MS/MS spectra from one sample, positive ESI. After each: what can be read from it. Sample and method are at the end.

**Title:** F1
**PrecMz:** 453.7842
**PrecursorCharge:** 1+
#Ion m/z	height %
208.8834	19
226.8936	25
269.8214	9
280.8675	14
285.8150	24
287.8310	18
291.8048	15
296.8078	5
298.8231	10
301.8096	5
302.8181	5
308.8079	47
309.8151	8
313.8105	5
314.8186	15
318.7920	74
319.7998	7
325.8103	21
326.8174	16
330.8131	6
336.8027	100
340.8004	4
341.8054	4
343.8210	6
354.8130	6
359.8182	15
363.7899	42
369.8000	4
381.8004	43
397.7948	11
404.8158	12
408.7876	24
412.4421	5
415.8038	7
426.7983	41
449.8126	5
Likely inorganic or metal-containing ion. (p = 0.80). Retention 799 s.

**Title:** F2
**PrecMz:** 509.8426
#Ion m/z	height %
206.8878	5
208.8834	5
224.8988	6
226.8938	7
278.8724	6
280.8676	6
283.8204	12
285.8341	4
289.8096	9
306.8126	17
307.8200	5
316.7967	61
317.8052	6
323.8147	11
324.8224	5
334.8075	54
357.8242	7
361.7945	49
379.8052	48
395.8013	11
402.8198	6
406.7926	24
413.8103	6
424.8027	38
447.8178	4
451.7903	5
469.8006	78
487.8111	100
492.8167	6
Likely inorganic or metal-containing ion. (p = 0.80). Retention 808 s.

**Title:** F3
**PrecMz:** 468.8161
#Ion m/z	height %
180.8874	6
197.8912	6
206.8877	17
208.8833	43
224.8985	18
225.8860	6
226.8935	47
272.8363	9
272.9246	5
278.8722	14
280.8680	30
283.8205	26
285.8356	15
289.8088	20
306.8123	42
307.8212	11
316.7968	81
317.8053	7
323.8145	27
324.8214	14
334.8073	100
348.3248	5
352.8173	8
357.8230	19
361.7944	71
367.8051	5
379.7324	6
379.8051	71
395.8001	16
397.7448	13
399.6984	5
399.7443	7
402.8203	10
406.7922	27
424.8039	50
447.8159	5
Likely inorganic or metal-containing ion. (p = 0.80). Retention 804 s.

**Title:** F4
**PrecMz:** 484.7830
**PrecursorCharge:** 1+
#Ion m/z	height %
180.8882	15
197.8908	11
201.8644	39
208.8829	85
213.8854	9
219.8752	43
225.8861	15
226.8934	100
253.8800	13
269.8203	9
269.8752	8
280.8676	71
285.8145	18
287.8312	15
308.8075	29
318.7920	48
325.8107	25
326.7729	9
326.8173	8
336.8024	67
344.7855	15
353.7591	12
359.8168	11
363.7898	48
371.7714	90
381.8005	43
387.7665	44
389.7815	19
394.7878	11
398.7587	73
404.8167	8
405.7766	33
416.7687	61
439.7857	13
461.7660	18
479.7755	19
Likely inorganic or metal-containing ion. (p = 0.80). Retention 799 s.

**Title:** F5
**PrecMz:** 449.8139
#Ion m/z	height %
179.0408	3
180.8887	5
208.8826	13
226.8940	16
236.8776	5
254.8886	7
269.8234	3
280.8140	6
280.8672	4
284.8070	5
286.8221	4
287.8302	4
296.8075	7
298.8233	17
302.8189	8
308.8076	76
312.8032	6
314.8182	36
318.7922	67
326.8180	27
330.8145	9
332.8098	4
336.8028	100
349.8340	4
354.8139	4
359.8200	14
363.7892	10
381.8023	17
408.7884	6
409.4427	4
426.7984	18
Likely inorganic or metal-containing ion. (p = 0.80). Retention 809 s.

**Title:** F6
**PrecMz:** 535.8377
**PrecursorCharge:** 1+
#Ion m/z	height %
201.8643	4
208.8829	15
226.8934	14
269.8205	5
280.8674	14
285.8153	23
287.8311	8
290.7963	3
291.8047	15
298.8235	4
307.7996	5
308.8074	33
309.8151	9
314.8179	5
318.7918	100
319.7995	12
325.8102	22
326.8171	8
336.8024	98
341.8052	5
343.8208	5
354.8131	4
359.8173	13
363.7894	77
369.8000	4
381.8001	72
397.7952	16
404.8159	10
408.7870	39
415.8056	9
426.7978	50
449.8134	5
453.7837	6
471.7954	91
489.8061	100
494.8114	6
Likely inorganic or metal-containing ion. (p = 0.80). Retention 807 s.

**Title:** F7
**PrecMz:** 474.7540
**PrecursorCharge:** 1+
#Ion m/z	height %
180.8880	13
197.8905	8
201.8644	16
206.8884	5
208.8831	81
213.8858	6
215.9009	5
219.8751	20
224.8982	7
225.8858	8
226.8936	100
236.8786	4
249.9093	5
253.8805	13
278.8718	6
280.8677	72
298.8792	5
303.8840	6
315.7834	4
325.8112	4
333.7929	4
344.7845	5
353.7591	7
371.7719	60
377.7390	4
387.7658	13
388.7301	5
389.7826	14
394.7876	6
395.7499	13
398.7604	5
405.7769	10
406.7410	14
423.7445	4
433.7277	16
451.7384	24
Likely inorganic or metal-containing ion. (p = 0.80). Retention 807 s.

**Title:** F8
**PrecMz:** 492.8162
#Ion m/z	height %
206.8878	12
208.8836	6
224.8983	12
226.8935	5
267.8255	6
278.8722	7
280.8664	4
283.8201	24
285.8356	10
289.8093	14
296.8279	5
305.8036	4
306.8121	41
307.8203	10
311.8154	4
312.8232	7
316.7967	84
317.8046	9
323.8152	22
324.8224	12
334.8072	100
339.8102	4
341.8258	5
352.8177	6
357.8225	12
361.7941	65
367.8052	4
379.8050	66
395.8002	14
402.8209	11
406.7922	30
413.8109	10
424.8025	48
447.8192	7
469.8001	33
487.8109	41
Likely inorganic or metal-containing ion. (p = 0.80). Retention 804 s.

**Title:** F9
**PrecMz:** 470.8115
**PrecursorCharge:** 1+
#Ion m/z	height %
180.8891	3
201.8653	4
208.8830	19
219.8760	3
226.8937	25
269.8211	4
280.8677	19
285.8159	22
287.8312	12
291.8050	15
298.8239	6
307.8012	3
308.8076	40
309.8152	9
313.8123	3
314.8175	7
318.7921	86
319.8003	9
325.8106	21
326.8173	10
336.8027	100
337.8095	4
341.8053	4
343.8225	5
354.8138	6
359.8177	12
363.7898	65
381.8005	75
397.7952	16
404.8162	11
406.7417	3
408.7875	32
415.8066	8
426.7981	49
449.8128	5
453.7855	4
Likely inorganic or metal-containing ion. (p = 0.80). Retention 804 s.

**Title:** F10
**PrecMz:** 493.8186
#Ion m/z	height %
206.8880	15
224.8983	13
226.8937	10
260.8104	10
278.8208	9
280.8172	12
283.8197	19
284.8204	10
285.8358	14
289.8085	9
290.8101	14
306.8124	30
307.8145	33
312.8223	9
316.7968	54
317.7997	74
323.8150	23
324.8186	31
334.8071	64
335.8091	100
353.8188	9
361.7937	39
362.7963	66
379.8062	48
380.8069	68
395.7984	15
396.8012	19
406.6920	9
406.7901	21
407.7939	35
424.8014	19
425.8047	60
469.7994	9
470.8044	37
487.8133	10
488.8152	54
Likely inorganic or metal-containing ion. (p = 0.80). Retention 806 s.

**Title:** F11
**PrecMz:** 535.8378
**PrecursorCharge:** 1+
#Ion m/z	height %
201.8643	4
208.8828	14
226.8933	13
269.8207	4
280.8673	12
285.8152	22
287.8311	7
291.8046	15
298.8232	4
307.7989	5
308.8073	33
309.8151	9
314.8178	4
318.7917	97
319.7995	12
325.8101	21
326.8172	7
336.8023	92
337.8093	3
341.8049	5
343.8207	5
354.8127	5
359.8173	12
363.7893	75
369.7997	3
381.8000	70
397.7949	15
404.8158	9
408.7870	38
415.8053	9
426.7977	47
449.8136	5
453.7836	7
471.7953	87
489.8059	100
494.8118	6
Likely inorganic or metal-containing ion. (p = 0.80). Retention 801 s.

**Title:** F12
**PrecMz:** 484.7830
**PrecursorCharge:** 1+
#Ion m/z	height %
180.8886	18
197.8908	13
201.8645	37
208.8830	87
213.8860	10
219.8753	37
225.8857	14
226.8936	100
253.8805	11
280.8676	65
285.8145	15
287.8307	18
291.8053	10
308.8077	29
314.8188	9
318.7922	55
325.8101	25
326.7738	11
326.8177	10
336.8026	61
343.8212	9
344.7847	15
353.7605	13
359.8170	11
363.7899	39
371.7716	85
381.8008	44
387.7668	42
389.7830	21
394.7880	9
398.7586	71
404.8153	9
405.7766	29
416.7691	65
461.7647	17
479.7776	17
Likely inorganic or metal-containing ion. (p = 0.80). Retention 806 s.

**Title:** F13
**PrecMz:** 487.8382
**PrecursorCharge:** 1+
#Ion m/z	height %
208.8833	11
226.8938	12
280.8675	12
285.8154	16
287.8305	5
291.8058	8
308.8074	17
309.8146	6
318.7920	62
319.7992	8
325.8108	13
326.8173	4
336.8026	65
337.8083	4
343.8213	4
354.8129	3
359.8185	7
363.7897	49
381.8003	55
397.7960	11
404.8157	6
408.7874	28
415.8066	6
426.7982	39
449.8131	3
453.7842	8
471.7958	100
Likely inorganic or metal-containing ion. (p = 0.80). Retention 807 s.

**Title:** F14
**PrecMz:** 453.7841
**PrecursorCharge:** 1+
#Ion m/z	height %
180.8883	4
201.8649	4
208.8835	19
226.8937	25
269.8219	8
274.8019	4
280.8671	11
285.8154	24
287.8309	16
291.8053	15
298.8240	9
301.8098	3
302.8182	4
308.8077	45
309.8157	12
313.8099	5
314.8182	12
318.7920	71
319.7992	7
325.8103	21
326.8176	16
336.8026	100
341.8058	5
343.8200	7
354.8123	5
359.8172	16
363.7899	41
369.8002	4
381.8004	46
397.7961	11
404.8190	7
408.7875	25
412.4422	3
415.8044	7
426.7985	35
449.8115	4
Likely inorganic or metal-containing ion. (p = 0.80). Retention 805 s.

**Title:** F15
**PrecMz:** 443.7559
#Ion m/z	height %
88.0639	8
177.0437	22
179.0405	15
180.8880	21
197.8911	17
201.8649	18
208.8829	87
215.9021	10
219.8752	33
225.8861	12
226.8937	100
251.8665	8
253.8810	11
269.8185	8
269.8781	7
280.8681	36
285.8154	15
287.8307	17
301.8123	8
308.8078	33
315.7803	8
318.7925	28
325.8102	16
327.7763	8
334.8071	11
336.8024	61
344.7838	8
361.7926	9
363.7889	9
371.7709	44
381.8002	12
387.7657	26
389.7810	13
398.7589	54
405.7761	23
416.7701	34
Likely inorganic or metal-containing ion. (p = 0.80). Retention 802 s.

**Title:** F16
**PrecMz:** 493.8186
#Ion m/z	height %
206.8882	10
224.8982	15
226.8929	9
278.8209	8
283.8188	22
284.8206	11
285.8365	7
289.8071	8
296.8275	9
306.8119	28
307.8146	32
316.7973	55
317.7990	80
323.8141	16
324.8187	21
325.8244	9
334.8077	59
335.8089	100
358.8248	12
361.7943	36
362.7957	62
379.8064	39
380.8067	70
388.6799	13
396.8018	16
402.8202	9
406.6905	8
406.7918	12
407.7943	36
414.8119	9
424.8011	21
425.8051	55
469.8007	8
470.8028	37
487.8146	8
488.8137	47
Likely inorganic or metal-containing ion. (p = 0.80). Retention 800 s.

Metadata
Instrument: Q Exactive
Preparation in this study: PPL solid-phase extracts of seawater, native spray infusion with iron addition, Q Exactive mass spectrometer.
Sample metadata: method: native spray with iron addition, Q Exactive; run type: pooled QC
Project: CCE 2017 Functional Metabolomics (Native Spray - Iron Addition)
MassIVE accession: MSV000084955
